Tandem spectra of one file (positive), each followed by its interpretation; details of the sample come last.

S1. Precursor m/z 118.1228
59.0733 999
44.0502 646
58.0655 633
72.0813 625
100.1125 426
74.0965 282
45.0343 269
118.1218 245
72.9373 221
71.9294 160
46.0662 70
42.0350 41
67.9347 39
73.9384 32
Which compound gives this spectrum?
[M+H]+ of C6H15NO, probably N,N-Diethylethanolamine, CCN(CC)CCO. Class: Organonitrogen compounds. (p = 0.79).
Chance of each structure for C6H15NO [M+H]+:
- N,N-Diethylethanolamine, CCN(CC)CCO: 79%
- something else: 21%
Annotated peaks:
- 44.0502 C2H6N+ loss of C4H10O
- 45.0343 C2H5O+ loss of C4H11N
- 58.0655 C3H8N+ loss of C3H8O
- 72.0813 C4H10N+ loss of C2H6O
- 74.0965 C4H12N+ loss of C2H4O
- 100.1125 C6H14N+ loss of H2O
- 118.1218 C6H16NO+ precursor

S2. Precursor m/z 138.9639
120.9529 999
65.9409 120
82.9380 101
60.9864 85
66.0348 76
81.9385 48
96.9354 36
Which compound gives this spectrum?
Reads as inorganic or metal-containing ion. (p = 0.80).

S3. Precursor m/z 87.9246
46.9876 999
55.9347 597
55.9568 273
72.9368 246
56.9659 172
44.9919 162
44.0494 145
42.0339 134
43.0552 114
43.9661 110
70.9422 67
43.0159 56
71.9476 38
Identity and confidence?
Reads as inorganic or metal-containing ion. (p = 0.80).

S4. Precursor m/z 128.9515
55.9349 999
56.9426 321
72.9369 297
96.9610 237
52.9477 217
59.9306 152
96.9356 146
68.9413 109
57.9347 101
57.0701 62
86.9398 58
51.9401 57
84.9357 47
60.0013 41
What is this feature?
Reads as inorganic or metal-containing ion. (p = 0.80).

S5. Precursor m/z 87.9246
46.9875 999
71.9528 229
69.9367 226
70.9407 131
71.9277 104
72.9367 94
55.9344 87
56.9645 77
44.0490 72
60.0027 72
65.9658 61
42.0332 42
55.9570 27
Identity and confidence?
Reads as inorganic or metal-containing ion. (p = 0.80).

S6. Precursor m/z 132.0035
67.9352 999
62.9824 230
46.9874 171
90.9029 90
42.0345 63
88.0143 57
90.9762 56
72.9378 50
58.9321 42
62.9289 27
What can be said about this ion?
Reads as inorganic or metal-containing ion. (p = 0.80).

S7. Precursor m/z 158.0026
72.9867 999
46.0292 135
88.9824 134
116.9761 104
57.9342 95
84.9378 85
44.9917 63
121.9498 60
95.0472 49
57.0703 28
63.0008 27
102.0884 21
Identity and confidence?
Reads as inorganic or metal-containing ion. (p = 0.80).

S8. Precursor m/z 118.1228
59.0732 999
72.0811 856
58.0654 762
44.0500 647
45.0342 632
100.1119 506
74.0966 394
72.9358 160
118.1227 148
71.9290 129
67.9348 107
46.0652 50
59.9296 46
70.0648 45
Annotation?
[M+H]+ of C6H15NO, probably N,N-Diethylethanolamine, CCN(CC)CCO. (p = 0.79).
Chance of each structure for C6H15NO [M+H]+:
- N,N-Diethylethanolamine, CCN(CC)CCO: 79%
- something else: 21%
Annotated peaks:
- 44.0500 C2H6N+ loss of C4H10O
- 45.0342 C2H5O+ loss of C4H11N
- 46.0652 C2H8N+ loss of C4H8O
- 58.0654 C3H8N+ loss of C3H8O
- 70.0648 C4H8N+ loss of C2H8O
- 72.0811 C4H10N+ loss of C2H6O
- 74.0966 C4H12N+ loss of C2H4O
- 100.1119 C6H14N+ loss of H2O
- 118.1227 C6H16NO+ precursor

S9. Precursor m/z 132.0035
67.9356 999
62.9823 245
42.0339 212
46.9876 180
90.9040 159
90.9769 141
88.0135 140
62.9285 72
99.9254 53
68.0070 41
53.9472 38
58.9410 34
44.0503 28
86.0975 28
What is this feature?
Reads as inorganic or metal-containing ion. (p = 0.80).

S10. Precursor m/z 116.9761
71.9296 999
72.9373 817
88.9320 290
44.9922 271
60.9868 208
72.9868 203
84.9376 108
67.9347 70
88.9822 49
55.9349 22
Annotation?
Reads as inorganic or metal-containing ion. (p = 0.80).

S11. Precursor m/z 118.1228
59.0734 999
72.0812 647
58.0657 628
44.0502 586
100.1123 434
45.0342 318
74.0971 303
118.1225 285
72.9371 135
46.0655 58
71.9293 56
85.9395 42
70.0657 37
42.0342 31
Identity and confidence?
[M+H]+ of C6H15NO, probably N,N-Diethylethanolamine, CCN(CC)CCO. Class: Organonitrogen compounds. (p = 0.80).
Chance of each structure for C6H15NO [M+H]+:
- N,N-Diethylethanolamine, CCN(CC)CCO: 80%
- something else: 20%
Annotated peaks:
- 44.0502 C2H6N+ loss of C4H10O
- 45.0342 C2H5O+ loss of C4H11N
- 46.0655 C2H8N+ loss of C4H8O
- 58.0657 C3H8N+ loss of C3H8O
- 72.0812 C4H10N+ loss of C2H6O
- 74.0971 C4H12N+ loss of C2H4O
- 100.1123 C6H14N+ loss of H2O
- 118.1225 C6H16NO+ precursor

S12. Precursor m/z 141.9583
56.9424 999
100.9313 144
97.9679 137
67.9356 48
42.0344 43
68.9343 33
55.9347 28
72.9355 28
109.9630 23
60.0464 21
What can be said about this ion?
Reads as inorganic or metal-containing ion. (p = 0.80).

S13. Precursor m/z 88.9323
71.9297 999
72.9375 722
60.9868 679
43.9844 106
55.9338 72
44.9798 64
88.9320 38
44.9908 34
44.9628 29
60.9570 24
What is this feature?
Reads as inorganic or metal-containing ion. (p = 0.80).

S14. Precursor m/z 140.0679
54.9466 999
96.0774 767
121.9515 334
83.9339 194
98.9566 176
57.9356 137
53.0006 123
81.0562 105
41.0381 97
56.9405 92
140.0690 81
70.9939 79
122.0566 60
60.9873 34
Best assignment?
Best ion formula, uncertain: C5H11NNaO2+. This spectrum alone may not be enough to confirm it. Some main peaks are unassigned, so the spectrum may be mixed.

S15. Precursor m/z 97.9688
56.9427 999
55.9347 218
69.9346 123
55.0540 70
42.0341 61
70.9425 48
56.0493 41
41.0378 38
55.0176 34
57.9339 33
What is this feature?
Reads as inorganic or metal-containing ion. (p = 0.80).

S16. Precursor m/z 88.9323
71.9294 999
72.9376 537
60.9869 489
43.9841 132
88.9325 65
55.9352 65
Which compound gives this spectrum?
Reads as inorganic or metal-containing ion. (p = 0.80).

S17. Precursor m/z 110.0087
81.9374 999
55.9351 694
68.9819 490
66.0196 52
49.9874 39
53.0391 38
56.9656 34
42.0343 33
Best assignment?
Reads as inorganic or metal-containing ion. (p = 0.80).

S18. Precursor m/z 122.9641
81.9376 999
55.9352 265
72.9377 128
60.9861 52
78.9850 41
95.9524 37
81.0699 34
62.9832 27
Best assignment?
Reads as inorganic or metal-containing ion. (p = 0.80).

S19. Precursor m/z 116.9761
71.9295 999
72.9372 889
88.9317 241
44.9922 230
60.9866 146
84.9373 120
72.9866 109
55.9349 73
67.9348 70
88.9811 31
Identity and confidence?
Reads as inorganic or metal-containing ion. (p = 0.80).

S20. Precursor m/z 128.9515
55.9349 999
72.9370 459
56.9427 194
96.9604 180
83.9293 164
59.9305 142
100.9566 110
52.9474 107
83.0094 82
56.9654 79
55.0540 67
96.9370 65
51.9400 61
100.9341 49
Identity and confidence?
Reads as inorganic or metal-containing ion. (p = 0.80).

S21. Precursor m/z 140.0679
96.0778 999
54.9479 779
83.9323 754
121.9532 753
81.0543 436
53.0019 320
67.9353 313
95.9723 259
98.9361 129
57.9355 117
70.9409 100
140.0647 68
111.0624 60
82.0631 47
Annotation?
Best ion formula, uncertain: C5H11NNaO2+. This spectrum alone may not be enough to confirm it. Some main peaks are unassigned, so the spectrum may be mixed.

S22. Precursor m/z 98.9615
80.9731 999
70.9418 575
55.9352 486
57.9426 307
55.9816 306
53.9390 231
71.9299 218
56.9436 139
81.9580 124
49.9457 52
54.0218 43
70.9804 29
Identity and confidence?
Reads as inorganic or metal-containing ion. (p = 0.80).

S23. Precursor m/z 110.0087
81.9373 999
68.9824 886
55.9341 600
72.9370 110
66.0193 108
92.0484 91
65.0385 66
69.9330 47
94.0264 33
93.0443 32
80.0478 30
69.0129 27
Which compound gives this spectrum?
Reads as inorganic or metal-containing ion. (p = 0.80).

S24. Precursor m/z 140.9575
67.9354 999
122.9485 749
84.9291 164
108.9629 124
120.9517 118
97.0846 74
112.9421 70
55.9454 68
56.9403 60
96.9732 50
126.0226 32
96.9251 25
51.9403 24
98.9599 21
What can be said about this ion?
Reads as inorganic or metal-containing ion. (p = 0.80).

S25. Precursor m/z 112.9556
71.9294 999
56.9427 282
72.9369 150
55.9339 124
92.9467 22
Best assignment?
Reads as inorganic or metal-containing ion. (p = 0.80).

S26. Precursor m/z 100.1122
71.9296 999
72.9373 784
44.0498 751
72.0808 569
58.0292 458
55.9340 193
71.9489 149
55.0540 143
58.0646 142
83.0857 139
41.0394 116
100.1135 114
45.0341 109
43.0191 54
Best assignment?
Ion C6H14N+, likely [M+H]+ of C6H13N; structure open. Some main peaks are unassigned, so the spectrum may be mixed.

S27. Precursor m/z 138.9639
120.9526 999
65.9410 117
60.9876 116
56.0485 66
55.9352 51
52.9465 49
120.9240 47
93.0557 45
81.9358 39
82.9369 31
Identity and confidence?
Reads as inorganic or metal-containing ion. (p = 0.80).

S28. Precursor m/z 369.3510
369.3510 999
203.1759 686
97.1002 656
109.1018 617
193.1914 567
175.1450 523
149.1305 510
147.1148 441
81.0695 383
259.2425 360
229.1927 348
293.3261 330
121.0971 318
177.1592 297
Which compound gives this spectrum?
The ion is C27H45+. Some main peaks are unassigned, so the spectrum may be mixed.

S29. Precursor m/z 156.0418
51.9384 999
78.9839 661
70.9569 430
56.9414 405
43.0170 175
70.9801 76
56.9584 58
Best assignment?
Best ion formula, uncertain: C3H11NO4P+. Some main peaks are unassigned, so the spectrum may be mixed.

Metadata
Organism or sample type: Homo sapiens
MS platform: 6545 Q-TOF LC/MS
Project: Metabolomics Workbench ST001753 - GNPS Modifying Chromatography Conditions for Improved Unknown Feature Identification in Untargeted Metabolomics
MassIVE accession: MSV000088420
